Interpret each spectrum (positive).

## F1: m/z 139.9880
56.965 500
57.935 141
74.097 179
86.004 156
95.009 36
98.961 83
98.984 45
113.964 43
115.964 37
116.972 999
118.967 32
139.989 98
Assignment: Likely inorganic or metal-containing ion. Confidence 0.80. RT 12.9 min.

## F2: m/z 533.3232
76.944 20
77.908 24
144.101 25
207.205 23
216.119 22
219.066 106 C12H11O4+
275.128 32 C16H19O4+
323.128 32 C20H19O4+
324.824 26
393.280 44 C27H37O2+
451.322 47 C30H43O3+ (loss of C2H3NaO2)
473.304 188 C30H42NaO3+ (loss of C2H4O2)
533.324 999 precursor
Assignment: Tentative composition C32H46NaO5+. This scan alone may not settle the call. Confidence 0.74. RT 12.9 min.

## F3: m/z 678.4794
57.070 154 C4H9+
71.086 320 C5H11+
85.101 189 C6H13+
87.044 195 C4H7O2+
89.060 999 C4H9O2+
121.065 157 C8H9O+
131.070 70 C6H11O3+
133.086 540 C6H13O3+
147.080 89 C10H11O+
165.091 91 C10H13O2+
177.112 150 C8H17O4+
247.206 190 C17H27O+
291.231 225 C19H31O2+
447.348 54
Assignment: [M+NH4]+ of C35H64O11; a weak lead is CCCCCCCCCc1ccc(OCCOCCOCCOCCOCCOCCOCCOCCOCCOCCO)cc1 or something close to it. Confidence 0.52. RT 12.9 min.
Possible structures for C35H64O11 [M+NH4]+ (probability): CCCCCCCCCc1ccc(OCCOCCOCCOCCOCCOCCOCCOCCOCCOCCO)cc1 (0.18) | CCCCCCC(C)(C)c1ccc(OCCOCCOCCOCCOCCOCCOCCOCCOCCOCCO)cc1 (0.14) | CC(C)CC(C)CC(C)c1ccc(OCCOCCOCCOCCOCCOCCOCCOCCOCCOCCO)cc1 (0.06) | something else (0.62)

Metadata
Instrument: Q-Exactive plus
This injection: material: NIH standard mixture; run type: standard; method: MS1 resolution 17K, TOP4; dose: concentration level 1
Project: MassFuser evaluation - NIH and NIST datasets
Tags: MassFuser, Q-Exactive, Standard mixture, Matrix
